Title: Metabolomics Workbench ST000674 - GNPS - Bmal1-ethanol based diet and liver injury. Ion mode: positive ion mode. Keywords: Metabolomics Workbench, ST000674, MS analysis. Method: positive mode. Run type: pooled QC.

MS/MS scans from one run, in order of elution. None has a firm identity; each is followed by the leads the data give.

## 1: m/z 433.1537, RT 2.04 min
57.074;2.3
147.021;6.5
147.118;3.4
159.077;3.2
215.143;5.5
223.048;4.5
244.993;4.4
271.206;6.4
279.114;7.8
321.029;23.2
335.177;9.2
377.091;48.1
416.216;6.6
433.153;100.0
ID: Mass differences fit C4H8 to 377.091, H3PO4 to 335.177.

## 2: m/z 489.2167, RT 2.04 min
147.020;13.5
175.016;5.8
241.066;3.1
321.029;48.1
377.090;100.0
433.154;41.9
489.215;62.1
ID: Best ion formula, uncertain: C23H39O7P2+. This ion alone may not settle the call. Estimated probability 0.80.
Peak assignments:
  m/z 489.215 precursor
  m/z 433.154 C19H31O7P2+ loss of C4H8
  m/z 377.090 C15H23O7P2+ loss of C8H16
  m/z 321.029 C11H15O7P2+ loss of C12H24
  m/z 175.016 C6H8O4P+
  m/z 147.020 C5H8O3P+

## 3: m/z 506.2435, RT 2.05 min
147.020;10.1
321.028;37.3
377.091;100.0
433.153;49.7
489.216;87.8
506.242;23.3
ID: Ion C23H42NO7P2+, likely [M+NH4]+ of C23H38O7P2; structure open. Estimated probability 0.81.
Peak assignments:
  m/z 506.242 precursor
  m/z 489.216 C23H39O7P2+ loss of NH3
  m/z 433.153 C19H31O7P2+ loss of C4H11N
  m/z 377.091 C15H23O7P2+ loss of C8H19N
  m/z 321.028 C11H15O7P2+ loss of C12H27N
  m/z 147.020 C5H8O3P+
Chance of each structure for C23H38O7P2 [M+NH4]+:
  CC(C)(C)c1cc(C(C)(C)C)c(OP2OCC3(CO2)COP(=O)(O)OC3)c(C(C)(C)C)c1 (in silico): 18%
  not listed: 82%

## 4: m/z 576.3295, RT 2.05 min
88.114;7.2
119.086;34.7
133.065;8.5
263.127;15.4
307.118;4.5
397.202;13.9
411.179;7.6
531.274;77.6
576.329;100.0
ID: Mass differences fit C2H7N to 531.274. By mass alone: 119.086 C9H11+. Candidate ion formulas, none certain: C35H46NO6+, score 0.10.

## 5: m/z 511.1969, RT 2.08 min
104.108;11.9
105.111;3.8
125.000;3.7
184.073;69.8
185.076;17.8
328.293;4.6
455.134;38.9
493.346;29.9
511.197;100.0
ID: Mass differences fit C4H8 to 455.134. By mass alone: 104.108 C5H14NO+.

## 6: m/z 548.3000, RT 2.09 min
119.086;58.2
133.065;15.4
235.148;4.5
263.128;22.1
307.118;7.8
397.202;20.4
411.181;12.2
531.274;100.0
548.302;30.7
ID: Ion C33H42NO6+, likely [M+NH4]+ of C33H38O6; structure open. Estimated probability 0.90.
Peak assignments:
  m/z 548.302 precursor
  m/z 531.274 C33H39O6+ loss of NH3
  m/z 411.181 C24H27O6+ loss of C9H15N
  m/z 397.202 C24H29O5+ loss of C9H13NO
  m/z 307.118 C16H19O6+
  m/z 263.128 C15H19O4+
  m/z 235.148 C18H19+
  m/z 133.065 C9H9O+
  m/z 119.086 C9H11+

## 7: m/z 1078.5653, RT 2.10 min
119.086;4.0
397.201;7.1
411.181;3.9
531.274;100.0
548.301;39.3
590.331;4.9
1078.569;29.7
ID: Best ion formula, uncertain: C66H80NO12+. This ion alone may not settle the call. Some main peaks are unassigned, so the spectrum may be mixed.

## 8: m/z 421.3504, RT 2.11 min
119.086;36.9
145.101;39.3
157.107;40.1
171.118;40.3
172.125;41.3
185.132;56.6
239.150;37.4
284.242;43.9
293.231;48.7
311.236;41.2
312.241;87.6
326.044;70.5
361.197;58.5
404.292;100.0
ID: Best ion formula, uncertain: C23H49O6+. This ion alone may not settle the call.

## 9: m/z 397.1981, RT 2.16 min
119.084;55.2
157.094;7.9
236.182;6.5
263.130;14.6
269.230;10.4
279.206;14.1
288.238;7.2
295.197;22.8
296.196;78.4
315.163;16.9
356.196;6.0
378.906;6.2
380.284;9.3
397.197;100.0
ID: Best ion formula, uncertain: C22H30NaO5+.

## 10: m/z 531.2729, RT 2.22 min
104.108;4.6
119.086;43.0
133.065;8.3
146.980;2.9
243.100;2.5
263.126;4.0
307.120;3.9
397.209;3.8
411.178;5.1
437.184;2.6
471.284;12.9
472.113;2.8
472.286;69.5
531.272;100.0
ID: Best ion formula, uncertain: C33H39O6+. This ion alone may not settle the call.

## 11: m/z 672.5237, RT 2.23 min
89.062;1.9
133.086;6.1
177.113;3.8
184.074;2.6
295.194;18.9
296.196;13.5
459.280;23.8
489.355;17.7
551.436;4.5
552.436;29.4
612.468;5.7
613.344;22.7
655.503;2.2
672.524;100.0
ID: Best ion formula, uncertain: C34H74NO11+. Estimated probability 0.86.
Peak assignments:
  m/z 672.524 precursor
  m/z 655.503 C34H71O11+ loss of NH3
  m/z 612.468 C31H66NO10+ loss of C3H8O
  m/z 552.436 C33H60O6+•
  m/z 459.280 C20H43O11+
  m/z 295.194 C20H25NO+•
  m/z 177.113 C8H17O4+
  m/z 133.086 C6H13O3+

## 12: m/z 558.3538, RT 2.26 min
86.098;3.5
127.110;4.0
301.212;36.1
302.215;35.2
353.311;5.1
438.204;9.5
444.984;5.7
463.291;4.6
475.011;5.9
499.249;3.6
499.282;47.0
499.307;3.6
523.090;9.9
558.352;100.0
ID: Best ion formula, uncertain: C27H54NNaO7P+. This scan alone may not settle the call. Estimated probability 0.69.
Peak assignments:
  m/z 558.352 precursor
  m/z 499.282 C24H45NaO7P+ loss of C3H9N

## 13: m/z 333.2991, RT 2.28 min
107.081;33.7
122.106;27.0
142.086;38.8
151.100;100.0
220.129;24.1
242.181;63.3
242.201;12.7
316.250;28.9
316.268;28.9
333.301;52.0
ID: Composition C19H41O4+; not identified further. This ion alone may not settle the call.

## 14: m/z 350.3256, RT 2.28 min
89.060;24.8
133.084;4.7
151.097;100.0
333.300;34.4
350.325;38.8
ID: Tentatively 2-[2-(2-tridecoxyethoxy)ethoxy]ethanol, CCCCCCCCCCCCCOCCOCCOCCO or a related isomer (C19H40O4, [M+NH4]+). Class: Organooxygen compounds. Estimated probability 0.51.
Peak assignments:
  m/z 350.325 precursor
  m/z 333.300 C19H41O4+ loss of NH3
  m/z 151.097 C6H15O4+ loss of C13H29N
Chance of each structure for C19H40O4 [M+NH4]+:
  2-[2-(2-tridecoxyethoxy)ethoxy]ethanol, CCCCCCCCCCCCCOCCOCCOCCO: 51%
  not listed: 49%

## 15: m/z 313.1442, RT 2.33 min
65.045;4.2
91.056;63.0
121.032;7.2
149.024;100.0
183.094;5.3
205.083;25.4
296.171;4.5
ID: Likely Benzyl butyl phthalate, CCCCOC(=O)c1ccccc1C(=O)OCc1ccccc1 or a close isomer (C19H20O4, [M+H]+). This scan alone may not settle the call. Estimated probability 0.78.
Peak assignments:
  m/z 149.024 C8H5O3+ loss of C11H16O
Chance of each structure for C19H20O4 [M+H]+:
  Benzyl butyl phthalate, CCCCOC(=O)c1ccccc1C(=O)OCc1ccccc1: 78%
  not listed: 22%

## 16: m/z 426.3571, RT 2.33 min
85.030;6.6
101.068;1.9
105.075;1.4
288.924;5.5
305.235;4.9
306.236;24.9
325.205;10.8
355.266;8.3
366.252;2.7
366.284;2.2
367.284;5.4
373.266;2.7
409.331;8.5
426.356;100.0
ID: Composition C25H48NO4+; not identified further. This scan alone may not settle the call.

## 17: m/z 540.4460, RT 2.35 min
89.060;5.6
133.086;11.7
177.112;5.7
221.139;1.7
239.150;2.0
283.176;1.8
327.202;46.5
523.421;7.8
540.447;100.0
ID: Ion C28H62NO8+, likely [M+NH4]+ of C28H58O8; structure open. Estimated probability 0.87.
Peak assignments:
  m/z 540.447 precursor
  m/z 523.421 C28H59O8+ loss of NH3
  m/z 327.202 C14H31O8+
  m/z 239.150 C10H23O6+
Chance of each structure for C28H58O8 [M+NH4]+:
  CCCCCCCCCCCCCCOCCOCCOCCOCCOCCOCCOCCO: 26%
  CCCCCCCCCCCCC(C)OCCOCCOCCOCCOCCOCCOCCO (in silico): 6%
  not listed: 68%

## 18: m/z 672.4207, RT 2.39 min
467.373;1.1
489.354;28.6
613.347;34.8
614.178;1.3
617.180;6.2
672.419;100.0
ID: Best ion formula, uncertain: C33H64NNaO9P+. Estimated probability 0.65.
Peak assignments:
  m/z 672.419 precursor
  m/z 613.347 C30H55NaO9P+ loss of C3H9N

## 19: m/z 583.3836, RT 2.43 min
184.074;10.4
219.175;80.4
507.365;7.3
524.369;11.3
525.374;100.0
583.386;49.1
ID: Best ion formula, uncertain: C33H51N4O5+. Estimated probability 0.57.
Peak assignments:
  m/z 583.386 precursor
  m/z 524.369 C31H48N4O3+•
  m/z 219.175 C15H23O+
Chance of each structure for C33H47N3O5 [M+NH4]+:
  CC(C)(C)c1cc(Cn2c(=O)[nH]c(=O)n(Cc3cc(C(C)(C)C)c(O)c(C(C)(C)C)c3)c2=O)cc(C(C)(C)C)c1O: 46%
  not listed: 54%

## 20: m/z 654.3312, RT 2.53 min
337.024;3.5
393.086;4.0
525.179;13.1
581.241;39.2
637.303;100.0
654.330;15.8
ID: Tentatively CC(C)(C)c1ccc(OP2(=O)OCC3(CO2)COP(=O)(Oc2ccc(C(C)(C)C)cc2C(C)(C)C)OC3)c(C(C)(C)C)c1 or a related isomer (C33H50O8P2, [M+NH4]+). Estimated probability 0.51.
Peak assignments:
  m/z 654.330 precursor
  m/z 637.303 C33H51O8P2+ loss of NH3
  m/z 581.241 C29H43O8P2+ loss of C4H11N
  m/z 525.179 C25H35O8P2+ loss of C8H19N
  m/z 393.086 C15H23O8P2+
Chance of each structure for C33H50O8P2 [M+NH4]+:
  CC(C)(C)c1ccc(OP2(=O)OCC3(CO2)COP(=O)(Oc2ccc(C(C)(C)C)cc2C(C)(C)C)OC3)c(C(C)(C)C)c1: 39%
  not listed: 61%

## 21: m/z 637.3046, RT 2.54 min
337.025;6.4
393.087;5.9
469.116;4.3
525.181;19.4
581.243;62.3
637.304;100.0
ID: Best ion formula, uncertain: C33H51O8P2+. This ion alone may not settle the call. Estimated probability 0.71.
Peak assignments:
  m/z 637.304 precursor
  m/z 581.243 C29H43O8P2+ loss of C4H8
  m/z 525.181 C25H35O8P2+ loss of C8H16
  m/z 469.116 C21H27O8P2+ loss of C12H24
  m/z 393.087 C15H23O8P2+

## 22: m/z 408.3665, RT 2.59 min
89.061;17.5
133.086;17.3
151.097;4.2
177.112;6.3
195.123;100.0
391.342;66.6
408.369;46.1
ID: Tentatively 2-[2-[2-(2-tetradecoxyethoxy)ethoxy]ethoxy]ethanol, CCCCCCCCCCCCCCOCCOCCOCCOCCO or a related isomer (C22H46O5, [M+NH4]+). Estimated probability 0.51.
Peak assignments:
  m/z 408.369 precursor
  m/z 391.342 C22H47O5+ loss of NH3
  m/z 195.123 C8H19O5+
  m/z 151.097 C6H15O4+
Chance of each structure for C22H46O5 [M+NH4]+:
  2-[2-[2-(2-tetradecoxyethoxy)ethoxy]ethoxy]ethanol, CCCCCCCCCCCCCCOCCOCCOCCOCCO: 51%
  not listed: 49%

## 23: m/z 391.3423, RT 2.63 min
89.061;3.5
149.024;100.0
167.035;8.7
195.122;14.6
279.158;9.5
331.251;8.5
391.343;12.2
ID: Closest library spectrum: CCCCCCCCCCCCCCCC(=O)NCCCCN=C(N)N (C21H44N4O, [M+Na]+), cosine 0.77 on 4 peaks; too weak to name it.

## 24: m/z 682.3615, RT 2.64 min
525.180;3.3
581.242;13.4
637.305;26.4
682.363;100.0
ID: Mass differences fit C2H7N to 637.305. Candidate ion formulas, none certain: C35H56NO10S+, score 0.21.

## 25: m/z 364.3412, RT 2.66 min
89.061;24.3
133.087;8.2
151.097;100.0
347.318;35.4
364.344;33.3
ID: Likely 2-[2-(2-tetradecoxyethoxy)ethoxy]ethanol, CCCCCCCCCCCCCCOCCOCCOCCO or a close isomer (C20H42O4, [M+NH4]+). Estimated probability 0.72.
Peak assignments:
  m/z 364.344 precursor
  m/z 347.318 C20H43O4+ loss of NH3
  m/z 151.097 C6H15O4+
Chance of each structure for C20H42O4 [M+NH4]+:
  2-[2-(2-tetradecoxyethoxy)ethoxy]ethanol, CCCCCCCCCCCCCCOCCOCCOCCO: 72%
  not listed: 28%

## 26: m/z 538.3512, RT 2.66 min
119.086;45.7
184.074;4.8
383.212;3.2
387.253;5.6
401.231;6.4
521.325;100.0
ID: Mass differences fit NH3 to 521.325. By mass alone: 119.086 C9H11+.

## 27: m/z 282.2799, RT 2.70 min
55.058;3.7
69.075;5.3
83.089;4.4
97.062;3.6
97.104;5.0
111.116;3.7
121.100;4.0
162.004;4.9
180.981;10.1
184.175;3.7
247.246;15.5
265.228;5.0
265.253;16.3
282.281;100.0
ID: Ion C18H36NO+, likely [M+H]+ of C18H35NO; structure open.

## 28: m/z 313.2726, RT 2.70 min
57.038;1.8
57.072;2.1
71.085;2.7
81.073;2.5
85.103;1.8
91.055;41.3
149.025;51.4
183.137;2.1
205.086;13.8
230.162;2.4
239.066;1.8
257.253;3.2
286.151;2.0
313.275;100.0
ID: By mass alone: 91.055 C7H7+, 71.085 C5H11+.

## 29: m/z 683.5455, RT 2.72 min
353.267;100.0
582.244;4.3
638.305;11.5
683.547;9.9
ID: Best ion formula, uncertain: C38H76NaO8+. Estimated probability 0.81.
